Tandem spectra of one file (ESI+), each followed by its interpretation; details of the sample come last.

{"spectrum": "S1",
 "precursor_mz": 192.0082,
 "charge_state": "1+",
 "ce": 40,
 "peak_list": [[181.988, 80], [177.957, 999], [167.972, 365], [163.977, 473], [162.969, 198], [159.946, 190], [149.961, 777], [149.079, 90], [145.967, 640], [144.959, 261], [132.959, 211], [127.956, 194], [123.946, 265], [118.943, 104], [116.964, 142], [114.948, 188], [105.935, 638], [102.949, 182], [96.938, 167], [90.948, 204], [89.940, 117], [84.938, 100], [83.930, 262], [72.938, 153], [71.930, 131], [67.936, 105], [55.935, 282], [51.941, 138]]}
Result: Likely inorganic or metal-containing ion. Estimated probability 0.80. The spectrum may be mixed. Retention 3.6 min.

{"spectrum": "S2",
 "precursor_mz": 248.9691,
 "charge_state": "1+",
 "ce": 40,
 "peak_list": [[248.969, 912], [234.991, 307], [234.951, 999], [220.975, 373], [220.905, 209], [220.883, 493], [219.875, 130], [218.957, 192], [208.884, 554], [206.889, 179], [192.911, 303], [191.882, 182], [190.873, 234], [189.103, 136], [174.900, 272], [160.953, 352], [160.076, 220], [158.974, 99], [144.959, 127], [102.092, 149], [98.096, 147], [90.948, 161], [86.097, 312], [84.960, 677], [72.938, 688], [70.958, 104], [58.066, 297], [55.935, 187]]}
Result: Likely inorganic or metal-containing ion. Estimated probability 0.80. The spectrum may be mixed. Retention 3.6 min.

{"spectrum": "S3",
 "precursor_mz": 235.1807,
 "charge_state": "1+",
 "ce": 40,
 "peak_list": [[235.180, 358, "C14H23N2O+ precursor"], [221.010, 25], [220.906, 40], [220.884, 27], [218.869, 21], [217.133, 110], [216.980, 20], [208.884, 34], [190.017, 86], [189.103, 41], [189.024, 26], [176.985, 26], [176.071, 27], [166.953, 23], [160.076, 164], [158.974, 33], [146.060, 74], [132.995, 58], [118.086, 35], [114.985, 20], [88.076, 92, "C4H10NO+ loss of C10H13N"], [86.097, 999, "C5H12N+ loss of C9H11NO"], [72.938, 45], [72.081, 300, "C4H10N+ loss of C10H13NO"], [58.066, 49, "C3H8N+ loss of C11H15NO"], [57.071, 26], [55.935, 22]]}
Result: Ion C14H23N2O+, likely [M+H]+ of C14H22N2O; structure open. Estimated probability 0.89. The spectrum may be mixed. Retention 3.6 min.

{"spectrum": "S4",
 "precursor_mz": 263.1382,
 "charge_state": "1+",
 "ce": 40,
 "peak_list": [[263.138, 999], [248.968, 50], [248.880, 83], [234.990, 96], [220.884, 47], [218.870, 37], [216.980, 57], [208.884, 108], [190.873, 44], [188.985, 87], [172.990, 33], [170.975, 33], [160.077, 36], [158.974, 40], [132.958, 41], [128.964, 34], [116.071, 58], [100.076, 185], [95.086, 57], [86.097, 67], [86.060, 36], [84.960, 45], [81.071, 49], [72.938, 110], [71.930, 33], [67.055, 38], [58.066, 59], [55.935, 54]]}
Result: Best ion formula, uncertain: C14H19N2O3+. This spectrum alone may not be enough to confirm it. The spectrum may be mixed. Retention 3.6 min.

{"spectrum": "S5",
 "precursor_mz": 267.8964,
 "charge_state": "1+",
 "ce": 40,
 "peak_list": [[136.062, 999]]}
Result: Likely inorganic or metal-containing ion. This scan alone may not settle the call. Estimated probability 0.78. The spectrum may be mixed. Retention 3.6 min.

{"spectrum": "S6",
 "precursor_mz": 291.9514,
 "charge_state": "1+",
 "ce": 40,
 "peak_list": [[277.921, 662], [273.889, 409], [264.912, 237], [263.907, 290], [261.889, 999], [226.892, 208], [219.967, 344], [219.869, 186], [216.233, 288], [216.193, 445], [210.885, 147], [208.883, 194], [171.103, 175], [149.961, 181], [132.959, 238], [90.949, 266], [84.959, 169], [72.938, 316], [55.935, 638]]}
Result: Likely inorganic or metal-containing ion. Estimated probability 0.80. The spectrum may be mixed. Retention 3.6 min.

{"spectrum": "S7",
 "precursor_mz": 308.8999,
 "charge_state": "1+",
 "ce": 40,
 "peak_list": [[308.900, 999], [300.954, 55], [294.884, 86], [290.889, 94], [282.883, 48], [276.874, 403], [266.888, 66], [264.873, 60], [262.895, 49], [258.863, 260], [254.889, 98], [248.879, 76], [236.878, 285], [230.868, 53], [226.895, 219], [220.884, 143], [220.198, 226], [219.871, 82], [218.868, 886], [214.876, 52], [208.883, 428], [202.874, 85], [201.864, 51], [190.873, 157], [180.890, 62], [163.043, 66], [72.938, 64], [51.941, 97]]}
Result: Likely inorganic or metal-containing ion. Estimated probability 0.80. Retention 3.6 min.

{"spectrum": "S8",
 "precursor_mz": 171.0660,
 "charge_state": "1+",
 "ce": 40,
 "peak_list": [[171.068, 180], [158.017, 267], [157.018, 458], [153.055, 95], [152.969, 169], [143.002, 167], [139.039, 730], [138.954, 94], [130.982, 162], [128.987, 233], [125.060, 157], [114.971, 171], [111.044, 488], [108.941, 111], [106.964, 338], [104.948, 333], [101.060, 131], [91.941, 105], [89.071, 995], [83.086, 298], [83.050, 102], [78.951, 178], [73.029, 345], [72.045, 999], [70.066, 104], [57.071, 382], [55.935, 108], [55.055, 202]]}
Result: Losses from the precursor: CH4O to 139.039, C2H4O2 to 111.044. Fragments with one fitting formula: 153.055 C8H9O3+, 125.060 C7H9O2+, 111.044 C6H7O2+, 101.060 C5H9O2+, 89.071 C3H9N2O+, 83.086 C6H11+, 83.050 C5H7O+, 73.029 C3H5O2+, 57.071 C4H9+, 55.055 C4H7+. Formula: undetermined. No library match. The spectrum may be mixed. Retention 3.6 min.

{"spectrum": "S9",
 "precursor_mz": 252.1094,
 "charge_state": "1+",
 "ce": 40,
 "peak_list": [[252.109, 57, "C10H14N5O3+ precursor"], [162.077, 38], [136.062, 999, "C5H6N5+ loss of C5H8O3"], [117.055, 28]]}
Result: Tentatively Deoxyadenosine, Nc1ncnc2c1ncn2C1CC(O)C(CO)O1 (C10H13N5O3, [M+H]+). Estimated probability 0.56. Retention 3.6 min.
Structure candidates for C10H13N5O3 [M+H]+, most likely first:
- Deoxyadenosine, Nc1ncnc2c1ncn2C1CC(O)C(CO)O1: 56%
- 5'-deoxyadenosine, CC1OC(n2cnc3c(N)ncnc32)C(O)C1O: 5%
- not listed: 39%

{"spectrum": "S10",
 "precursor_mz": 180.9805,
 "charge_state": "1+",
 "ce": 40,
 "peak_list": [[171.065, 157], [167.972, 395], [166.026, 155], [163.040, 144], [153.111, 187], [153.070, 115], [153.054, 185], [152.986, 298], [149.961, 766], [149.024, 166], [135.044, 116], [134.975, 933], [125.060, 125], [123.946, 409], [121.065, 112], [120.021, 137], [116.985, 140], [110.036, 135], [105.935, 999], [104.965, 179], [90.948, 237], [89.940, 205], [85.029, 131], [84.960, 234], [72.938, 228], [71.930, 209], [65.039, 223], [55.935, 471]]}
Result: Likely inorganic or metal-containing ion. Estimated probability 0.80. The spectrum may be mixed. Retention 3.6 min.

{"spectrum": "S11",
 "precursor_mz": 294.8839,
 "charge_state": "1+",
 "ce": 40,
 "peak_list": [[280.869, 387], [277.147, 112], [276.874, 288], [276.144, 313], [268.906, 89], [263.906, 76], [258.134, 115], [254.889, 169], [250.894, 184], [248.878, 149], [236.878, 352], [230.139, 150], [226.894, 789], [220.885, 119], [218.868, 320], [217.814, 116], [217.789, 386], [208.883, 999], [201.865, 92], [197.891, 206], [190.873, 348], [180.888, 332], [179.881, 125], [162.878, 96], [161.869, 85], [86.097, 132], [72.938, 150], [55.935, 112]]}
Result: Likely inorganic or metal-containing ion. Estimated probability 0.80. The spectrum may be mixed. Retention 3.6 min.

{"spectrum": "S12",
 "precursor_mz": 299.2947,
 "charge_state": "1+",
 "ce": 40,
 "peak_list": [[299.295, 999, "C19H39O2+ precursor"], [181.050, 314], [150.057, 151], [149.134, 113], [95.086, 120, "C7H11+"], [84.960, 109], [81.034, 137], [71.086, 176, "C5H11+"], [69.071, 158, "C5H9+"], [67.055, 134, "C5H7+"], [57.071, 300, "C4H9+"]]}
Result: Ion C19H39O2+, likely [M+H]+ of C19H38O2; structure open. Class: Fatty Acyls. Estimated probability 0.74. Retention 3.6 min.
Structure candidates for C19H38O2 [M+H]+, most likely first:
- Methyl stearate, CCCCCCCCCCCCCCCCCC(=O)OC: 49%
- FA 19:0, CCCCCCCCCCCCCCCCCCC(=O)O: 13%
- not listed: 38%

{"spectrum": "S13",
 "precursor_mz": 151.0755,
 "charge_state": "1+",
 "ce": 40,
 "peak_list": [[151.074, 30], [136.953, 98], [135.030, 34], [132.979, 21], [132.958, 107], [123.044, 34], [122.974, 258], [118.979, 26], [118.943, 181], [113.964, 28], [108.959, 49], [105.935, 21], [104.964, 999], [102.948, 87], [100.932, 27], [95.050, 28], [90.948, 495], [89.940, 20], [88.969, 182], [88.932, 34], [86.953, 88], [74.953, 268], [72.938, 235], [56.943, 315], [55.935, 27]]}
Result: Likely inorganic or metal-containing ion. Estimated probability 0.80. The spectrum may be mixed. Retention 3.6 min.

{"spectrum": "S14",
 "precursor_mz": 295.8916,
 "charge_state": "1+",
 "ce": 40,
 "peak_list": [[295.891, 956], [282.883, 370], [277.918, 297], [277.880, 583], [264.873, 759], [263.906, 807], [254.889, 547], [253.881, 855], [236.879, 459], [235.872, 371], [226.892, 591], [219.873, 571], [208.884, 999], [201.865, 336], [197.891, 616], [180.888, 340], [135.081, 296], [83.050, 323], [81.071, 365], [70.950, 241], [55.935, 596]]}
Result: Likely inorganic or metal-containing ion. Estimated probability 0.80. Retention 3.6 min.

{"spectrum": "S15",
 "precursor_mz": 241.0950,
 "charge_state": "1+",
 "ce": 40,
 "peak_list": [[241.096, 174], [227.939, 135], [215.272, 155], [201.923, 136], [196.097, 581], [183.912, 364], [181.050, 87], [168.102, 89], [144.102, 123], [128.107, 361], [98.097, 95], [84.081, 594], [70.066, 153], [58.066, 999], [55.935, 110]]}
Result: Fragments with one fitting formula: 98.097 C6H12N+, 84.081 C5H10N+, 70.066 C4H8N+, 58.066 C3H8N+. Formula candidates: C12H14N2NaO2+ (score 0.17, explains 70%). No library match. The spectrum may be mixed. Retention 3.6 min.

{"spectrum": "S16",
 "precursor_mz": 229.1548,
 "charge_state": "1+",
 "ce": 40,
 "peak_list": [[229.154, 999, "C11H21N2O3+ precursor"], [216.012, 12], [170.081, 12, "C8H12NO3+ loss of C3H9N"], [142.086, 224, "C7H12NO2+ loss of C4H9NO"], [124.076, 24, "C7H10NO+ loss of C4H11NO2"], [116.071, 5], [114.091, 13, "C6H12NO+ loss of C5H9NO2"], [114.055, 24, "C5H8NO2+ loss of C6H13NO"], [70.066, 155, "C4H8N+ pyrrolinium (proline/pyrrolidine immonium)"], [60.081, 39, "C3H10N+ protonated trimethylamine"], [58.066, 27, "C3H8N+ loss of C8H13NO3"]]}
Result: Likely Tmap, CC(C(=O)N1CCCC1C(=O)[O-])[N+](C)(C)C (C11H21N2O3, [M]+). Estimated probability 0.71. Retention 3.6 min.
Structure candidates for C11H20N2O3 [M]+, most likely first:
- Tmap, CC(C(=O)N1CCCC1C(=O)[O-])[N+](C)(C)C: 71%
- not listed: 29%

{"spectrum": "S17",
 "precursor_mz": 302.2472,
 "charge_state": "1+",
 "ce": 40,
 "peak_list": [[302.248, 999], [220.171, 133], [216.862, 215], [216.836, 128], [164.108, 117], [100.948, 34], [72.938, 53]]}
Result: Best ion formula, uncertain: C20H32NO+. This scan alone may not settle the call. Retention 3.6 min.

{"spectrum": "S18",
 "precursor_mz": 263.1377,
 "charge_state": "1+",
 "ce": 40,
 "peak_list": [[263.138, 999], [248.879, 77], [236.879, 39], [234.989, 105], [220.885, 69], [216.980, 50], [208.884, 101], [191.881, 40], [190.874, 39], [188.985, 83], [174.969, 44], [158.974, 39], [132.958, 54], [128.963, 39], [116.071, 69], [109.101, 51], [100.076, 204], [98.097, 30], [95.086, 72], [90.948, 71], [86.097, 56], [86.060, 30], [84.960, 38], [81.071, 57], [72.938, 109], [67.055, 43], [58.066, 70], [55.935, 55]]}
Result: Fragments with one fitting formula: 116.071 C5H10NO2+, 109.101 C8H13+, 100.076 C5H10NO+, 98.097 C6H12N+, 95.086 C7H11+, 86.097 C5H12N+, 86.060 C4H8NO+, 81.071 C6H9+, 67.055 C5H7+, 58.066 C3H8N+. Formula: undetermined. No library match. The spectrum may be mixed. Retention 3.6 min.

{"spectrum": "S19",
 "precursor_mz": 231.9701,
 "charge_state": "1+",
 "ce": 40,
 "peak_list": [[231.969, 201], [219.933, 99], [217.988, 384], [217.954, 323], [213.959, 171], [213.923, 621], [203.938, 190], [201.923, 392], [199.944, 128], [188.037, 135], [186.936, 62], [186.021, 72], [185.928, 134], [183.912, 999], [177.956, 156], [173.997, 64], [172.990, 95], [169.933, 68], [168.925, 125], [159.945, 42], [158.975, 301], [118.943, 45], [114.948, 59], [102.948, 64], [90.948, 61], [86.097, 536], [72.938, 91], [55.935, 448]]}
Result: Likely inorganic or metal-containing ion. Estimated probability 0.80. The spectrum may be mixed. Retention 3.7 min.

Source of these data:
Source: Triticum aestivum
Mass spectrometer: Thermo Q Exactive HF-X Orbitrap
Extract: 80% methanol
Method: positive polarity, C18
Material: grain
Strain: Zhengmai 7698
Sample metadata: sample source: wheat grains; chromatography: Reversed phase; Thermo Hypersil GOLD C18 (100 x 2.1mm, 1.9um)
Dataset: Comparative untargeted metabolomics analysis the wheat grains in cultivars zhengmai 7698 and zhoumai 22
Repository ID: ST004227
